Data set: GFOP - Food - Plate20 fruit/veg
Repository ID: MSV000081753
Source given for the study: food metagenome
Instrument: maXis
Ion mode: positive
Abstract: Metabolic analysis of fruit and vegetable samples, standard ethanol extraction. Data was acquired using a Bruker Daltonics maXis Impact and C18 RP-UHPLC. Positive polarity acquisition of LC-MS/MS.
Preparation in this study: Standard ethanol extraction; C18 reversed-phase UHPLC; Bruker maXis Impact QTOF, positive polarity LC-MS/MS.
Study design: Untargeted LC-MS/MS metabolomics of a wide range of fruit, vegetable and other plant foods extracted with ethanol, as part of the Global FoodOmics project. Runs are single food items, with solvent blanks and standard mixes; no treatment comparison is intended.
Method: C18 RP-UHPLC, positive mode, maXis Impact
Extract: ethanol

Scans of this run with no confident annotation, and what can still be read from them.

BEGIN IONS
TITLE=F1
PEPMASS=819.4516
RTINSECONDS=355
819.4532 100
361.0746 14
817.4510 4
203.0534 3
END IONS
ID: C42H68NaO14+; most likely C42H68O14 as [M+Na]+. No structure assigned. Class: Prenol lipids. Estimated probability 0.84.
Peaks: 361.0746 = C12H18NaO11+ | 203.0534 = C6H12NaO6+
Possible structures for C42H68O14 [M+Na]+ (probability): Soyasaponin III, CC1(C)CC(O)C2(C)CCC3(C)C(=CCC4C5(C)CCC(OC6OC(C(=O)O)C(O)C(O)C6OC6OC(CO)C(O)C(O)C6O)C(C)(CO)C5CCC43C)C2C1 (47%) | CC1(C)CC2C3=CCC4C5(C)CCC(OC6OC(C(=O)O)C(O)C(O)C6OC6OC(CO)C(O)C(O)C6O)C(C)(CO)C5CCC4(C)C3(C)CCC2(C)CC1O (14%) | other (39%)

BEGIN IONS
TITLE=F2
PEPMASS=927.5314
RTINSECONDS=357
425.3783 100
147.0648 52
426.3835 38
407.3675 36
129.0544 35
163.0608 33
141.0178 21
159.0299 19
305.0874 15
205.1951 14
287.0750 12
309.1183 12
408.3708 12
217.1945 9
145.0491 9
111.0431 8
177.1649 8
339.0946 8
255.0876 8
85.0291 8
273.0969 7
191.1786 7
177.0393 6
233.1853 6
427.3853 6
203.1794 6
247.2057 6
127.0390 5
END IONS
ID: C48H79O17+; most likely C48H78O17 as [M+H]+. No structure assigned. Class: Organooxygen compounds. Estimated probability 0.98.
Peaks: 425.3783 = C30H49O+ | 407.3675 = C30H47+ | 309.1183 = C12H21O9+ | 305.0874 = C12H17O9+ | 287.0750 = C12H15O8+ | 273.0969 = C12H17O7+ | 247.2057 = C17H27O+ | 217.1945 = C16H25+ | 205.1951 = C15H25+ | 203.1794 = C15H23+ | 191.1786 = C14H23+ | 177.0393 = C6H9O6+ | 163.0608 = C6H11O5+ | 147.0648 = C6H11O4+ | 145.0491 = C6H9O4+ | 141.0178 = C6H5O4+ | 129.0544 = C6H9O3+ | 127.0390 = C6H7O3+ | 111.0431 = C6H7O2+ | 85.0291 = C4H5O2+
Possible structures for C48H78O17 [M+H]+ (probability): CC1OC(OC2C(OC3C(OC4CCC5(C)C(CCC6(C)C5CC=C5C7CC(C)(C)CC(O)C7(C)CCC56C)C4(C)C)OC(C(=O)O)C(O)C3O)OC(CO)C(O)C2O)C(O)C(O)C1O (30%) | other (70%)

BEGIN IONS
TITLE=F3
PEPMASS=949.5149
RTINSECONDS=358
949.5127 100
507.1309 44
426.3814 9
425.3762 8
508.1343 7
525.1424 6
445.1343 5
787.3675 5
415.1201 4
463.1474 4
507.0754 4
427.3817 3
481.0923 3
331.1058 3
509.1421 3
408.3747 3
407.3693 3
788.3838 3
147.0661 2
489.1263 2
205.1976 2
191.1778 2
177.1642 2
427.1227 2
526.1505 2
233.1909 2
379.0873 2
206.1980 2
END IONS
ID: Likely CC1OC(OC2C(OC3C(OC4CCC5(C)C(CCC6(C)C5CC=C5C7CC(C)(C)CC(O)C7(C)CCC56C)C4(C)C)OC(C(=O)O)C(O)C3O)OC(CO)C(O)C2O)C(O)C(O)C1O or a close isomer (C48H78O17, [M+Na]+). Estimated probability 0.74.
Peaks: 949.5127 = C48H78NaO17+ (precursor) | 525.1424 = C18H30NaO16+ | 507.1309 = C18H28NaO15+ | 445.1343 = C19H25O12+ | 415.1201 = C16H24NaO11+ | 379.0873 = C14H19O12+ | 233.1909 = C16H25O+ | 177.1642 = C13H21+ | 147.0661 = C6H11O4+
Possible structures for C48H78O17 [M+Na]+ (probability): CC1OC(OC2C(OC3C(OC4CCC5(C)C(CCC6(C)C5CC=C5C7CC(C)(C)CC(O)C7(C)CCC56C)C4(C)C)OC(C(=O)O)C(O)C3O)OC(CO)C(O)C2O)C(O)C(O)C1O (14%) | other (86%)

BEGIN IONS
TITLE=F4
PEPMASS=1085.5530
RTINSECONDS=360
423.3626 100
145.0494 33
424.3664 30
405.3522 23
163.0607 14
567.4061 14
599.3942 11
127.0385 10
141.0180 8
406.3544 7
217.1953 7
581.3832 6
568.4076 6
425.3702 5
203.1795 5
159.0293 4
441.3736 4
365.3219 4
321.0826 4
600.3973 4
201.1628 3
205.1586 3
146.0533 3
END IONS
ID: Likely CC1=C(O)C(=O)CC(OC2CC(C)(C)CC3C4=CCC5C6(C)CCC(OC7OC(C(=O)O)C(O)C(O)C7OC7OC(CO)C(O)C(O)C7OC7OC(CO)C(O)C(O)C7O)C(C)(CO)C6CCC5(C)C4(C)CCC23C)O1 or a close isomer (C54H84O22, [M+H]+). Class: Prenol lipids. Estimated probability 0.70.
Peaks: 599.3942 = C36H55O7+ | 441.3736 = C30H49O2+ | 423.3626 = C30H47O+ | 405.3522 = C30H45+ | 217.1953 = C16H25+ | 203.1795 = C15H23+ | 163.0607 = C6H11O5+ | 159.0293 = C6H7O5+ | 145.0494 = C6H9O4+ | 141.0180 = C6H5O4+ | 127.0385 = C6H7O3+
Possible structures for C54H84O22 [M+H]+ (probability): CC1=C(O)C(=O)CC(OC2CC(C)(C)CC3C4=CCC5C6(C)CCC(OC7OC(C(=O)O)C(O)C(O)C7OC7OC(CO)C(O)C(O)C7OC7OC(CO)C(O)C(O)C7O)C(C)(CO)C6CCC5(C)C4(C)CCC23C)O1 (70%) | CC1=C(O)C(=O)CC(OC23CCC(C)(C)CC2C2=CCC4C5(C)CCC(OC6OC(C(=O)O)C(O)C(O)C6OC6OC(CO)C(O)C(O)C6OC6OC(CO)C(O)C(O)C6O)C(C)(CO)C5CCC4(C)C2(C)CC3C)O1 (7%) | other (23%)

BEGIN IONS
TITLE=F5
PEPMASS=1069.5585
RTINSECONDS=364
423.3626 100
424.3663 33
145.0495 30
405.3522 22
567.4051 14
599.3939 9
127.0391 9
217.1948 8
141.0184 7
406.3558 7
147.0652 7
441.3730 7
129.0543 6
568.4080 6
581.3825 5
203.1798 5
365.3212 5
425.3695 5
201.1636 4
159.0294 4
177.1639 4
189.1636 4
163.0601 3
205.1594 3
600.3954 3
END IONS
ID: Likely Soyasaponin bg, CC1=C(O)C(=O)CC(OC2CC(C)(C)CC3C4=CCC5C6(C)CCC(OC7OC(C(=O)O)C(O)C(O)C7OC7OC(CO)C(O)C(O)C7OC7OC(C)C(O)C(O)C7O)C(C)(CO)C6CCC5(C)C4(C)CCC23C)O1 or a close isomer (C54H84O21, [M+H]+). Estimated probability 0.72.
Peaks: 599.3939 = C36H55O7+ | 441.3730 = C30H49O2+ | 423.3626 = C30H47O+ | 405.3522 = C30H45+ | 365.3212 = C27H41+ | 217.1948 = C16H25+ | 203.1798 = C15H23+ | 201.1636 = C15H21+ | 159.0294 = C6H7O5+ | 147.0652 = C6H11O4+ | 145.0495 = C6H9O4+ | 141.0184 = C6H5O4+ | 129.0543 = C6H9O3+ | 127.0391 = C6H7O3+
Possible structures for C54H84O21 [M+H]+ (probability): Soyasaponin bg, CC1=C(O)C(=O)CC(OC2CC(C)(C)CC3C4=CCC5C6(C)CCC(OC7OC(C(=O)O)C(O)C(O)C7OC7OC(CO)C(O)C(O)C7OC7OC(C)C(O)C(O)C7O)C(C)(CO)C6CCC5(C)C4(C)CCC23C)O1 (72%) | other (28%)

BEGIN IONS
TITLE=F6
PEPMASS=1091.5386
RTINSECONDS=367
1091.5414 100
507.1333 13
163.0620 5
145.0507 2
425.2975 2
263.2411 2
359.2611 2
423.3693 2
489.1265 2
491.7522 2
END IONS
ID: Ion formula probably C54H84NaO21+. This scan alone may not settle the call.

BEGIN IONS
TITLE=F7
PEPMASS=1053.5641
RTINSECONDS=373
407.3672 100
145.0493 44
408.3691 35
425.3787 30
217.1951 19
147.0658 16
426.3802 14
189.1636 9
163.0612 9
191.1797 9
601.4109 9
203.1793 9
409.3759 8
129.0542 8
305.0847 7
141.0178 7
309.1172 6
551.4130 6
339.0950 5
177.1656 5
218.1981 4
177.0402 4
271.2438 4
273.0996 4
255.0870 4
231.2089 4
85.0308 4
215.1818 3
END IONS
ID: Tentatively CC1OC(OC2C(OC3C(OC4CCC5(C)C(CCC6(C)C5CC=C5C7CC(C)(C)CC(O)C7(C)CCC56C)C4(C)C)OC(C(=O)O)C(O)C3O)OC(CO)C(O)C2OC2OC(CO)C(O)C(O)C2O)C(O)C(O)C1O or a related isomer (C54H88O22, [M+H-2H2O]+). Estimated probability 0.51.
Peaks: 601.4109 = C36H57O7+ | 425.3787 = C30H49O+ | 407.3672 = C30H47+ | 309.1172 = C12H21O9+ | 217.1951 = C16H25+ | 203.1793 = C15H23+ | 191.1797 = C14H23+ | 189.1636 = C14H21+ | 177.0402 = C6H9O6+ | 147.0658 = C6H11O4+ | 145.0493 = C6H9O4+ | 141.0178 = C6H5O4+ | 129.0542 = C6H9O3+
Possible structures for C54H88O22 [M+H-2H2O]+ (probability): CC1OC(OC2C(OC3C(OC4CCC5(C)C(CCC6(C)C5CC=C5C7CC(C)(C)CC(O)C7(C)CCC56C)C4(C)C)OC(C(=O)O)C(O)C3O)OC(CO)C(O)C2OC2OC(CO)C(O)C(O)C2O)C(O)C(O)C1O (8%) | CC1OC(OC2C(OC3C(OC4CCC5(C)C(CCC6(C)C5CC=C5C7CC(C)(C)CC(OC8OC(CO)C(O)C(O)C8O)C7(C)CCC56C)C4(C)C)OC(C(=O)O)C(O)C3O)OC(CO)C(O)C2O)C(O)C(O)C1O (5%) | other (87%)

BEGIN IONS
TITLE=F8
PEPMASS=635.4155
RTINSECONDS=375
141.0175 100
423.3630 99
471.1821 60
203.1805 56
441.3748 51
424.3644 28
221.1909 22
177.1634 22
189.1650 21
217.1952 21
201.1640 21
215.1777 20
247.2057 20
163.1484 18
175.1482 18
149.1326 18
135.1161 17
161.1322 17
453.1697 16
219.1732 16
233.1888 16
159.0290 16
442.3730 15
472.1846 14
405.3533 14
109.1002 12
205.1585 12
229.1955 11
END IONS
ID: C36H59O9+; most likely C36H58O9 as [M+H]+. No structure assigned. Estimated probability 0.84.
Peaks: 423.3630 = C30H47O+ | 247.2057 = C17H27O+ | 229.1955 = C17H25+ | 221.1909 = C15H25O+ | 217.1952 = C16H25+ | 205.1585 = C14H21O+ | 201.1640 = C15H21+ | 177.1634 = C13H21+ | 175.1482 = C13H19+ | 163.1484 = C12H19+ | 161.1322 = C12H17+ | 159.0290 = C6H7O5+ | 149.1326 = C11H17+ | 141.0175 = C6H5O4+ | 135.1161 = C10H15+ | 109.1002 = C8H13+
Possible structures for C36H58O9 [M+H]+ (probability): soyasapogenol B 3-O-beta-glucuronide, CC1(C)CC(O)C2(C)CCC3(C)C(=CCC4C5(C)CCC(OC6OC(C(=O)O)C(O)C(O)C6O)C(C)(CO)C5CCC43C)C2C1 (16%) | other (84%)

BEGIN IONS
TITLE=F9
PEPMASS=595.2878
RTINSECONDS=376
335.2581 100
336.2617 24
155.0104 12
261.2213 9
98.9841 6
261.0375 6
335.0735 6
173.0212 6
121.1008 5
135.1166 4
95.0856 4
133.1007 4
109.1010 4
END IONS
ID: Likely the lipid LPI 18:3 (C27H47O12P, [M+H]+). Estimated probability 0.78.
Peaks: 335.2581 = C21H35O3+ | 335.0735 = C9H20O11P+ | 261.2213 = C18H29O+ | 261.0375 = C6H14O9P+ | 173.0212 = C3H10O6P+ | 155.0104 = C3H8O5P+ | 135.1166 = C10H15+ | 121.1008 = C9H13+ | 98.9841 = H4O4P+

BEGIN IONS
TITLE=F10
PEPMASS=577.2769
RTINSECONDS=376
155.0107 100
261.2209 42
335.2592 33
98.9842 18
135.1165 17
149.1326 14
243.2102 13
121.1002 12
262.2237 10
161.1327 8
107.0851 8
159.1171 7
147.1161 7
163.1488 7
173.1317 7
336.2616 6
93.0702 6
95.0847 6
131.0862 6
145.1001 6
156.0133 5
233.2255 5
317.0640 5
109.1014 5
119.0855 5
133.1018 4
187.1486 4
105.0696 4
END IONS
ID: Ion formula probably C27H46O11P+. Estimated probability 0.78.
Peaks: 335.2592 = C21H35O3+ | 317.0640 = C9H18O10P+ | 261.2209 = C18H29O+ | 243.2102 = C18H27+ | 233.2255 = C17H29+ | 187.1486 = C14H19+ | 173.1317 = C13H17+ | 163.1488 = C12H19+ | 161.1327 = C12H17+ | 159.1171 = C12H15+ | 155.0107 = C3H8O5P+ | 149.1326 = C11H17+ | 147.1161 = C11H15+ | 135.1165 = C10H15+ | 133.1018 = C10H13+ | 131.0862 = C10H11+ | 121.1002 = C9H13+ | 119.0855 = C9H11+ | 109.1014 = C8H13+ | 107.0851 = C8H11+ | 105.0696 = C8H9+ | 98.9842 = H4O4P+ | 95.0847 = C7H11+ | 93.0702 = C7H9+

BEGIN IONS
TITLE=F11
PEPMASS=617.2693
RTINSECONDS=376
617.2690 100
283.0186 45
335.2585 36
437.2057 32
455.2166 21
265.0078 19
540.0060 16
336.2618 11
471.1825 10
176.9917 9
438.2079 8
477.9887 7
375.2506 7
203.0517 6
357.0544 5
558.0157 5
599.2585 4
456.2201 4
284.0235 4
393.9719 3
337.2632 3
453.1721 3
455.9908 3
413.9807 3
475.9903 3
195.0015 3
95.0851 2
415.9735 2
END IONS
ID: C27H47NaO12P+; most likely C27H47O12P as [M+Na]+. No structure assigned. Class: Glycerophospholipids. Estimated probability 0.94.
Peaks: 617.2690 = C27H47NaO12P+ (precursor) | 599.2585 = C27H45NaO11P+ (H2O lost) | 455.2166 = C21H37NaO7P+ | 437.2057 = C21H35NaO6P+ | 375.2506 = C21H36NaO4+ | 357.0544 = C9H19NaO11P+ | 335.2585 = C21H35O3+ | 283.0186 = C6H13NaO9P+ | 265.0078 = C6H11NaO8P+ | 203.0517 = C6H12NaO6+ | 176.9917 = C3H7NaO5P+ | 95.0851 = C7H11+

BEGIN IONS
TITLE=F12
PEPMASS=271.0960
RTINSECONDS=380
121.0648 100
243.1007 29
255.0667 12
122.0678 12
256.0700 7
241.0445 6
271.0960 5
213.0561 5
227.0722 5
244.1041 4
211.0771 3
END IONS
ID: Tentative formulas, best first: C16H15O4+ (score 0.51, explains 41%). Top candidate: [M+H]+ of C16H14O4. Assuming C16H15O4+: main product ions: 243.1007 C15H15O3+, 121.0648 C8H9O+. Precursor loses CO to 243.1007.

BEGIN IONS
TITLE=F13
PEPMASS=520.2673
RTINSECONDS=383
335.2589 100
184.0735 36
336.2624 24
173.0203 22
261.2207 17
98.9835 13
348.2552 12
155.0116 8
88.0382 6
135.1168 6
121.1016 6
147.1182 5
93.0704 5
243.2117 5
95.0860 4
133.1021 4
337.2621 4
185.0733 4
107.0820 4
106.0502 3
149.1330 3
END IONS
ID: Likely the lipid LPS 18:3 (C24H42NO9P, [M+H]+). Estimated probability 0.76.
Peaks: 335.2589 = C21H35O3+ | 261.2207 = C18H29O+ | 184.0735 = C5H15NO4P+ | 173.0203 = C3H10O6P+ | 135.1168 = C10H15+ | 133.1021 = C10H13+ | 121.1016 = C9H13+ | 98.9835 = H4O4P+ | 95.0860 = C7H11+ | 93.0704 = C7H9+

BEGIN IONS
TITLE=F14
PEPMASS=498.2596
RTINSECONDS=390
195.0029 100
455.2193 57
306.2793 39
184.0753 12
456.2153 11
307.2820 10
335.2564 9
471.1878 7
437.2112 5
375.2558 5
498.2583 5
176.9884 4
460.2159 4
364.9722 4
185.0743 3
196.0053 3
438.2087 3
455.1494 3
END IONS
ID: Tentatively the lipid LPE 18:3 (C23H42NO7P, [M+Na]+). Estimated probability 0.60.
Peaks: 498.2583 = C23H42NNaO7P+ (precursor) | 335.2564 = C19H36NaO3+ | 306.2793 = C20H36NO+ | 195.0029 = C3H9NaO6P+ | 184.0753 = C12H10NO+

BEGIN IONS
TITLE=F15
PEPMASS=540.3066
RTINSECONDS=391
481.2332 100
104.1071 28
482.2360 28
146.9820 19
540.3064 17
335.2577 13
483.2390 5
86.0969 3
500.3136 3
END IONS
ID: C26H48NNaO7P+; most likely C26H48NO7P as [M+Na]+. No structure assigned. Class: Glycerophospholipids. Estimated probability 0.97.
Peaks: 481.2332 = C23H39NaO7P+ (C3H9N lost) | 335.2577 = C21H35O3+ | 146.9820 = C2H5NaO4P+ | 104.1071 = C5H14NO+

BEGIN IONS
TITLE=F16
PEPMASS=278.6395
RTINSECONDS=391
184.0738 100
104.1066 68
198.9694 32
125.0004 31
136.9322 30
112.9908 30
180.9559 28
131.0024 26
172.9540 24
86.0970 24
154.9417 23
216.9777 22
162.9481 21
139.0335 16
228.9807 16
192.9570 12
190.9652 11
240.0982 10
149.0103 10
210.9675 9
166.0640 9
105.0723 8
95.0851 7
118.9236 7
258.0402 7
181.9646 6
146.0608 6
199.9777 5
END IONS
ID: Unknown.

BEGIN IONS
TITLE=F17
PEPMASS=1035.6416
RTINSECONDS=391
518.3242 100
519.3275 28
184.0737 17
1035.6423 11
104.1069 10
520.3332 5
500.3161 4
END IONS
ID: Likely the lipid LPC 18:3 (C26H48NO7P, [2M+H]+). This ion alone may not settle the call. Estimated probability 0.81.
Peaks: 1035.6423 = C52H97N2O14P2+ (precursor) | 518.3242 = C26H49NO7P+ | 184.0737 = C5H15NO4P+ | 104.1069 = C5H14NO+

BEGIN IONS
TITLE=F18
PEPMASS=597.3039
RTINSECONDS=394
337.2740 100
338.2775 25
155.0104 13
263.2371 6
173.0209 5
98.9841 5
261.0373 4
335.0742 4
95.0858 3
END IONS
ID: Tentatively the lipid LPI 18:2 (C27H49O12P, [M+H]+). Estimated probability 0.67.
Peaks: 337.2740 = C21H37O3+ | 263.2371 = C18H31O+ | 261.0373 = C6H14O9P+ | 173.0209 = C3H10O6P+ | 155.0104 = C3H8O5P+ | 98.9841 = H4O4P+

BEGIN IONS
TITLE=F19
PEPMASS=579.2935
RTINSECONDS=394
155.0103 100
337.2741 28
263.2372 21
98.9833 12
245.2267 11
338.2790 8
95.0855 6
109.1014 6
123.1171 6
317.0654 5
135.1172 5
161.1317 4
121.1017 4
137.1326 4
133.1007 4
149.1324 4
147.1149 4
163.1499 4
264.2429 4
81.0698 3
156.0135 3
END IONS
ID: Ion formula probably C27H48O11P+. Class: Glycerophospholipids. Estimated probability 0.80.
Peaks: 337.2741 = C21H37O3+ | 317.0654 = C16H13O7+ | 263.2372 = C18H31O+ | 245.2267 = C18H29+ | 161.1317 = C12H17+ | 155.0103 = C3H8O5P+ | 137.1326 = C10H17+ | 135.1172 = C10H15+ | 123.1171 = C9H15+ | 121.1017 = C9H13+ | 109.1014 = C8H13+ | 98.9833 = H4O4P+ | 95.0855 = C7H11+
